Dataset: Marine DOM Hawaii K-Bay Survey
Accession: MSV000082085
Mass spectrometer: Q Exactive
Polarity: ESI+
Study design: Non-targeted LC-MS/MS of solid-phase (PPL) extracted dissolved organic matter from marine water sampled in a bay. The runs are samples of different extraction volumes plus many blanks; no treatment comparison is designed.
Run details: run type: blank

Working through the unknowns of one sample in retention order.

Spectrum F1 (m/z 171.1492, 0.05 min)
over 50%: 89.0711 [C3H9N2O+ loss of C6H10],171.1494 [C9H19N2O+ (precursor)]
4 to 15%: 83.0857 [C6H11+ loss of C3H8N2O]
up to 4%: 90.0745
What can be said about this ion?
Ion C9H19N2O+, likely [M+H]+ of C9H18N2O; structure open.
Possible structures for C9H18N2O [M+H]+ (probability): 3-Cyclohexyl-1,1-dimethylurea, CN(C)C(=O)NC1CCCCC1, p=0.24 | 1-Cyclohexyl-3-ethylurea, CCNC(=O)NC1CCCCC1, p=0.05 | none of these, p=0.71

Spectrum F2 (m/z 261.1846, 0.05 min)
over 50%: 261.1848 [C17H25O2+ (precursor)]
4 to 15%: 205.1223 [C13H17O2+ loss of C4H8]
up to 4%: 88.0216,116.0526,126.9700,149.0240,163.0755 [C10H11O2+ loss of C7H14],163.1121 [C11H15O+ loss of C6H10O],219.1749 [C15H23O+ loss of C2H2O]
Best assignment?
Ion C17H25O2+, likely [M+H]+ of C17H24O2; structure open. This scan alone may not settle the call.

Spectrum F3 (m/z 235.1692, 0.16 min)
over 50%: 235.1693 [C15H23O2+ (precursor)]
15 to 50%: 179.1067 [C11H15O2+ loss of C4H8]
up to 4%: 91.8788,96.1251,119.0855 [C9H11+]
Identity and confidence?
Ion C15H23O2+, likely [M+H]+ of C15H22O2; structure open.
Possible structures for C15H22O2 [M+H]+ (probability): 6-methoxy-2,2,4,4,7-pentamethyl-3H-chromene, COc1cc2c(cc1C)OC(C)(C)CC2(C)C, p=0.10 | none of these, p=0.90

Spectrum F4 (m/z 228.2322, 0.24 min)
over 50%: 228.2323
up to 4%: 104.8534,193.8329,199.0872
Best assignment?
Tentative composition C14H30NO+.

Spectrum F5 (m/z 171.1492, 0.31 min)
over 50%: 89.0710 [C3H9N2O+ loss of C6H10],171.1493 [C9H19N2O+ (precursor)]
4 to 15%: 83.0857 [C6H11+ loss of C3H8N2O]
What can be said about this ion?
Ion C9H19N2O+, likely [M+H]+ of C9H18N2O; structure open.
Possible structures for C9H18N2O [M+H]+ (probability): 3-Cyclohexyl-1,1-dimethylurea, CN(C)C(=O)NC1CCCCC1, p=0.25 | 1-Cyclohexyl-3-ethylurea, CCNC(=O)NC1CCCCC1, p=0.05 | none of these, p=0.70

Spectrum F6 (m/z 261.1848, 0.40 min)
over 50%: 261.1849 [C17H25O2+ (precursor)]
4 to 15%: 205.1223 [C13H17O2+ loss of C4H8]
up to 4%: 116.0530,140.0586,149.0596 [C9H9O2+],163.1125 [C11H15O+ loss of C6H10O],171.1439,187.1124 [C13H15O+ loss of C4H10O],206.1254,215.2598,219.1740 [C15H23O+ loss of C2H2O]
What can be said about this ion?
Tentative composition C17H25O2+.

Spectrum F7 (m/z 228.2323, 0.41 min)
over 50%: 228.2324 [C14H30NO+ (precursor)]
up to 4%: 100.1119 [C6H14N+],116.1072 [C6H14NO+]
Best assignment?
Composition C14H30NO+; not identified further. This scan alone may not settle the call.

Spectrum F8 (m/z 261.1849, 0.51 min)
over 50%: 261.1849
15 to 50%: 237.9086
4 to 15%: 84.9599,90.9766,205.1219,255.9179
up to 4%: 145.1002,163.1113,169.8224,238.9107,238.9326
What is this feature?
Reads as inorganic or metal-containing ion.

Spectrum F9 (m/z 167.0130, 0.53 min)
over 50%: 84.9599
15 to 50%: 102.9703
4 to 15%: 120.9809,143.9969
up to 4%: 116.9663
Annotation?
Reads as inorganic or metal-containing ion.

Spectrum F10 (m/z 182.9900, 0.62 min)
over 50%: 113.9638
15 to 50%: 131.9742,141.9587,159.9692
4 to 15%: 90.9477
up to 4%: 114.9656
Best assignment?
Reads as inorganic or metal-containing ion.

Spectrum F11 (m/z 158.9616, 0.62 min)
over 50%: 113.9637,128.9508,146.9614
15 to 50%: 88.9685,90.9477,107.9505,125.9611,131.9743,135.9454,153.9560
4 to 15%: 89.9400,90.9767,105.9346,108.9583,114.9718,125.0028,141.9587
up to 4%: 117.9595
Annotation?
Reads as inorganic or metal-containing ion.

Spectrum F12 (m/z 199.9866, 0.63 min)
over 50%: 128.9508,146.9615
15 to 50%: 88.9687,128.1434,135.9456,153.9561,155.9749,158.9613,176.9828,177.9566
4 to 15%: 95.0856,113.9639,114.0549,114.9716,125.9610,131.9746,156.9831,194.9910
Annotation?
Reads as inorganic or metal-containing ion.

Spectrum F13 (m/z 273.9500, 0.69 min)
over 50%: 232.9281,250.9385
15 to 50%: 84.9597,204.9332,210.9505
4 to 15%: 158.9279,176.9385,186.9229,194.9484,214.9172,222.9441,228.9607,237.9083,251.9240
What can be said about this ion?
Reads as inorganic or metal-containing ion.

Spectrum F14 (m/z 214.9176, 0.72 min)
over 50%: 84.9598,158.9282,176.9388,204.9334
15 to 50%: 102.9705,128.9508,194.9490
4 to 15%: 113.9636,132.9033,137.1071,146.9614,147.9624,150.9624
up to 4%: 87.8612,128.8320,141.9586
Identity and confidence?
Reads as inorganic or metal-containing ion.

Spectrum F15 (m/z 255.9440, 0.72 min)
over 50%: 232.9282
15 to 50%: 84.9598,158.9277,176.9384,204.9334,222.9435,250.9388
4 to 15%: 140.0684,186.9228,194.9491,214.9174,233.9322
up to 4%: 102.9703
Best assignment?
Reads as inorganic or metal-containing ion.

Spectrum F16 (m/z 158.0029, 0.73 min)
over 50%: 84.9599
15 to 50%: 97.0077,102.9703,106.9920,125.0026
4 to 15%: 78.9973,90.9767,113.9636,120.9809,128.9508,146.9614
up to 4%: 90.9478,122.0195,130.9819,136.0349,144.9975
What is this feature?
Reads as calcium adduct ion (CaC6H4N3+).

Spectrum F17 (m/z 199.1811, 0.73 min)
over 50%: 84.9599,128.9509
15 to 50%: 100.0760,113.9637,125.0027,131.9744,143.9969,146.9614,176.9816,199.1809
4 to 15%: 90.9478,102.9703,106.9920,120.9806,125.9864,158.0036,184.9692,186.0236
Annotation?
Tentative composition C11H23N2O+. This spectrum alone may not be enough to confirm it. Much of the strong signal is not assigned to this ion.

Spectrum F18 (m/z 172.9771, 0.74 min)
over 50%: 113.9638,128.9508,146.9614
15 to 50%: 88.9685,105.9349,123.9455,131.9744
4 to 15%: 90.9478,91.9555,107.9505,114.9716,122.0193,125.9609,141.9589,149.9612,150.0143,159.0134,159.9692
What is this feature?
Reads as inorganic or metal-containing ion.

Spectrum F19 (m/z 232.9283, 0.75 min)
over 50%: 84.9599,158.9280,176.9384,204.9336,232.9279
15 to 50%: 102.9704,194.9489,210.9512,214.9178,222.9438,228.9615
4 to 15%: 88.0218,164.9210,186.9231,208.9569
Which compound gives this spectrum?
Reads as inorganic or metal-containing ion.

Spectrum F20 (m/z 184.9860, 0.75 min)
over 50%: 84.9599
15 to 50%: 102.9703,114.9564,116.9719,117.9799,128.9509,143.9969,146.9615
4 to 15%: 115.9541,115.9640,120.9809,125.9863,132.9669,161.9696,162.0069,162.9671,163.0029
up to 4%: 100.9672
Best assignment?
Reads as inorganic or metal-containing ion.

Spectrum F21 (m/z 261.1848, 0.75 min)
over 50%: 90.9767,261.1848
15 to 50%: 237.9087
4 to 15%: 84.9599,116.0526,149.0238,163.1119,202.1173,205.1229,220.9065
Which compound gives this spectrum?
Tentative composition C17H25O2+. This scan alone may not settle the call.

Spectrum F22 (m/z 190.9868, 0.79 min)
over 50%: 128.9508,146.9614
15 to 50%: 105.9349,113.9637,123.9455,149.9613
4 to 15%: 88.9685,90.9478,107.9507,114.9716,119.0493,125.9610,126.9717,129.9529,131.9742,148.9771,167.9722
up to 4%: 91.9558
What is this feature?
Reads as inorganic or metal-containing ion.

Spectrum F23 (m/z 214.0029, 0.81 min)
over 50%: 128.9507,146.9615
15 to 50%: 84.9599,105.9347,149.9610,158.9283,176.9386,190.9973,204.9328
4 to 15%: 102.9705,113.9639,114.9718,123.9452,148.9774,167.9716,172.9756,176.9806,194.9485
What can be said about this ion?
Reads as inorganic or metal-containing ion.

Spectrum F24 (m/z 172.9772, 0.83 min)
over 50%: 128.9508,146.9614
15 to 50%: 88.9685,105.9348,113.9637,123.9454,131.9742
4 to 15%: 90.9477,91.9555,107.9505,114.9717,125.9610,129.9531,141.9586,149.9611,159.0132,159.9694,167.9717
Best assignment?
Reads as inorganic or metal-containing ion.

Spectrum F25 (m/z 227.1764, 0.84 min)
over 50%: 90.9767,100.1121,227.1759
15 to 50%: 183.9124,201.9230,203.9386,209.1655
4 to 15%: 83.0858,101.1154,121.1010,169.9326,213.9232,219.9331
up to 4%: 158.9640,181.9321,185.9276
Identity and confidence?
Composition C12H23N2O2+; not identified further. This scan alone may not settle the call. Much of the strong signal is not assigned to this ion.
